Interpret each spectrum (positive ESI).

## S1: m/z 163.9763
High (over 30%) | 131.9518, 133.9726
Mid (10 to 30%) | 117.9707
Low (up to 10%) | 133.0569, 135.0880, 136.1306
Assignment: Reads as inorganic or metal-containing ion. A better scan would help confirm this. RT = 15.7 min

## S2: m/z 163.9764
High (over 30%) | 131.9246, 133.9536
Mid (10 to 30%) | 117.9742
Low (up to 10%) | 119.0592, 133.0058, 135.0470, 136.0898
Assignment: Reads as inorganic or metal-containing ion. A better scan would help confirm this. RT = 15.7 min

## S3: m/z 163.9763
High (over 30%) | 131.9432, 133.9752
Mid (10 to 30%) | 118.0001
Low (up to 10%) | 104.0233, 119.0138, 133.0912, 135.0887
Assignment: Reads as inorganic or metal-containing ion. A better scan would help confirm this. RT = 15.7 min

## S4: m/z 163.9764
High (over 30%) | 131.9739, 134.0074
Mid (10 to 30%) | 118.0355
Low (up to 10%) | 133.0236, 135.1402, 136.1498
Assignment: Reads as inorganic or metal-containing ion. A better scan would help confirm this. RT = 15.8 min

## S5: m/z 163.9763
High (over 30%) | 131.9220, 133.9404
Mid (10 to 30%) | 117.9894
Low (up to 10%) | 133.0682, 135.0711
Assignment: Reads as inorganic or metal-containing ion. A better scan would help confirm this. RT = 15.8 min

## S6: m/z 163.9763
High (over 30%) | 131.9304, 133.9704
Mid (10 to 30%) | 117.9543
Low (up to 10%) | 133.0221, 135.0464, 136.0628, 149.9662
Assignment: Reads as inorganic or metal-containing ion. A better scan would help confirm this. RT = 15.8 min

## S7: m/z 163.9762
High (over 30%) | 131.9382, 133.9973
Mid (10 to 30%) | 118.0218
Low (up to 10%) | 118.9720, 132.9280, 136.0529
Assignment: Reads as inorganic or metal-containing ion. A better scan would help confirm this. RT = 15.8 min

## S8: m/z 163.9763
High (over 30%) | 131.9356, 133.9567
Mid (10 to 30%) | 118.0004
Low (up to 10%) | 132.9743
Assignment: Reads as inorganic or metal-containing ion. A better scan would help confirm this. RT = 15.8 min

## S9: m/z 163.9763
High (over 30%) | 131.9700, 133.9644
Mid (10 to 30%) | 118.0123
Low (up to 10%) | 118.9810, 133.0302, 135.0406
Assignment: Reads as inorganic or metal-containing ion. A better scan would help confirm this. RT = 15.8 min

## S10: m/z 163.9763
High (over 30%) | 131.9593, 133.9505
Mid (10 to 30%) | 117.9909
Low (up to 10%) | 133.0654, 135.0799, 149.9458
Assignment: Reads as inorganic or metal-containing ion. A better scan would help confirm this. RT = 15.9 min

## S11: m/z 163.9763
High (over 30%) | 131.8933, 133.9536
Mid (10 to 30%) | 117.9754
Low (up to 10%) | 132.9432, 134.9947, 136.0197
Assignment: Reads as inorganic or metal-containing ion. A better scan would help confirm this. RT = 15.9 min

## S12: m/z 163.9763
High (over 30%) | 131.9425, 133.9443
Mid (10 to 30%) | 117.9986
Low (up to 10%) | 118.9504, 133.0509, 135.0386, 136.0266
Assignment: Reads as inorganic or metal-containing ion. A better scan would help confirm this. RT = 15.9 min

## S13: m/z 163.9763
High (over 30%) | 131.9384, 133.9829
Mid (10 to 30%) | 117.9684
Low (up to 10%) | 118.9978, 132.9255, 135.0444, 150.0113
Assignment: Reads as inorganic or metal-containing ion. A better scan would help confirm this. RT = 15.9 min

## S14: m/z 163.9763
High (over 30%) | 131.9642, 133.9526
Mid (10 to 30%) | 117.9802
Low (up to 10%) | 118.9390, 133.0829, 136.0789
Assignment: Reads as inorganic or metal-containing ion. A better scan would help confirm this. RT = 15.9 min

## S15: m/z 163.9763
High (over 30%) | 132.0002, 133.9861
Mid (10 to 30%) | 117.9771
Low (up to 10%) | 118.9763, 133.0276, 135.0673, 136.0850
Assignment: Reads as inorganic or metal-containing ion. A better scan would help confirm this. RT = 15.9 min

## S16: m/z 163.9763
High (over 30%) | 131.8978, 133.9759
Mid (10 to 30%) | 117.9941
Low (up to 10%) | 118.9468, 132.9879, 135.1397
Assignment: Reads as inorganic or metal-containing ion. RT = 15.9 min

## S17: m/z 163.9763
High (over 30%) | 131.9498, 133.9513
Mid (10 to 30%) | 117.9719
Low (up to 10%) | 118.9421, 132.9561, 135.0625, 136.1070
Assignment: Reads as inorganic or metal-containing ion. A better scan would help confirm this. RT = 16.0 min

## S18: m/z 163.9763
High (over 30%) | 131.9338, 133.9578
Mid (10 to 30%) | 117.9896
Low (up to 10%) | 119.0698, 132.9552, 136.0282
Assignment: Reads as inorganic or metal-containing ion. A better scan would help confirm this. RT = 16.0 min

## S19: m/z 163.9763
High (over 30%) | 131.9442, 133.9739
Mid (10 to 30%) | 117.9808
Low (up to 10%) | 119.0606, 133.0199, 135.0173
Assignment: Reads as inorganic or metal-containing ion. A better scan would help confirm this. RT = 16.0 min

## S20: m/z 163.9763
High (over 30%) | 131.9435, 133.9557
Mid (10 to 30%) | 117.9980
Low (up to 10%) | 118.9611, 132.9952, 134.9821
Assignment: Reads as inorganic or metal-containing ion. A better scan would help confirm this. RT = 16.0 min

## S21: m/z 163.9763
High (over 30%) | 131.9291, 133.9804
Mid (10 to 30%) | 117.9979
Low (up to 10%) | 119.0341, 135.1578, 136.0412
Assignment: Reads as inorganic or metal-containing ion. A better scan would help confirm this. RT = 16.0 min

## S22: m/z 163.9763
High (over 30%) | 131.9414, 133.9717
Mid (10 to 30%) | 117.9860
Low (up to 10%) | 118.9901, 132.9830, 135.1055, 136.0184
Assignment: Reads as inorganic or metal-containing ion. A better scan would help confirm this. RT = 16.0 min

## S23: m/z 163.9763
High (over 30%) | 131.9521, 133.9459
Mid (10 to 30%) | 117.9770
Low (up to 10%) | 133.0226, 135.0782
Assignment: Reads as inorganic or metal-containing ion. A better scan would help confirm this. RT = 16.1 min

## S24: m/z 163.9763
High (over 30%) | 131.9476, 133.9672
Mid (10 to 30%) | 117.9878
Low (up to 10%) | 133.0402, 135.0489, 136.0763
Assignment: Reads as inorganic or metal-containing ion. A better scan would help confirm this. RT = 16.1 min

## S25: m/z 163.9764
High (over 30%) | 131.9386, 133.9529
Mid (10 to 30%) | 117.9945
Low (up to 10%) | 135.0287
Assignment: Reads as inorganic or metal-containing ion. A better scan would help confirm this. RT = 16.1 min

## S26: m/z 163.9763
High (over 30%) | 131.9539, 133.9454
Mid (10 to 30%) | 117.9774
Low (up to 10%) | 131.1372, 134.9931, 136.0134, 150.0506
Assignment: Reads as inorganic or metal-containing ion. A better scan would help confirm this. RT = 16.1 min

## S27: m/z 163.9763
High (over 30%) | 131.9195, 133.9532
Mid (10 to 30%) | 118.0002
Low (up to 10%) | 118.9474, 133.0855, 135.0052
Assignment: Reads as inorganic or metal-containing ion. A better scan would help confirm this. RT = 16.1 min

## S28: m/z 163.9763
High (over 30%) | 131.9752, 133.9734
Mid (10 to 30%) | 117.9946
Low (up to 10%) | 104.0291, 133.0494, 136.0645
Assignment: Reads as inorganic or metal-containing ion. A better scan would help confirm this. RT = 16.1 min

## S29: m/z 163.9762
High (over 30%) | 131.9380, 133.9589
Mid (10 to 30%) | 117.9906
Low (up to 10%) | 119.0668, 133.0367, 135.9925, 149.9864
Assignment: Reads as inorganic or metal-containing ion. A better scan would help confirm this. RT = 16.2 min

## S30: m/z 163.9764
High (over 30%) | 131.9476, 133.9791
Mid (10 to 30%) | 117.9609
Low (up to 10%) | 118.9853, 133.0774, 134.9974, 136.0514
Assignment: Reads as inorganic or metal-containing ion. RT = 16.2 min

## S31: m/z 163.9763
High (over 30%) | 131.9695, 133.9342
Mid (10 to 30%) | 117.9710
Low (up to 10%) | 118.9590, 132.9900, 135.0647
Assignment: Reads as inorganic or metal-containing ion. RT = 16.2 min

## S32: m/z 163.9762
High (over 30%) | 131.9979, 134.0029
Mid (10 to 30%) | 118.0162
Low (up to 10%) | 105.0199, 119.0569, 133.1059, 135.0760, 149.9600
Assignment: Reads as inorganic or metal-containing ion. A better scan would help confirm this. RT = 16.2 min

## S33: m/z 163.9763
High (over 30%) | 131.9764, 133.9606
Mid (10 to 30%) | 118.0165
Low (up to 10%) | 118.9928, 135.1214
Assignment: Reads as inorganic or metal-containing ion. A better scan would help confirm this. RT = 16.2 min

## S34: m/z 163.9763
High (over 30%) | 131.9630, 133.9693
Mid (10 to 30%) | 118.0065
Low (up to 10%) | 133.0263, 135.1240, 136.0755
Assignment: Likely iron adduct ion: FeC3H8O4+. A better scan would help confirm this. RT = 16.2 min

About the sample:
Organism: Homo sapiens
Acquired on: LTQ Orbitrap Velos (Thermo Scientific)
Preparation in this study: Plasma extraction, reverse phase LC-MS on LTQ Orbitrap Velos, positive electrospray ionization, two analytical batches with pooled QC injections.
Material: maternal plasma
Project: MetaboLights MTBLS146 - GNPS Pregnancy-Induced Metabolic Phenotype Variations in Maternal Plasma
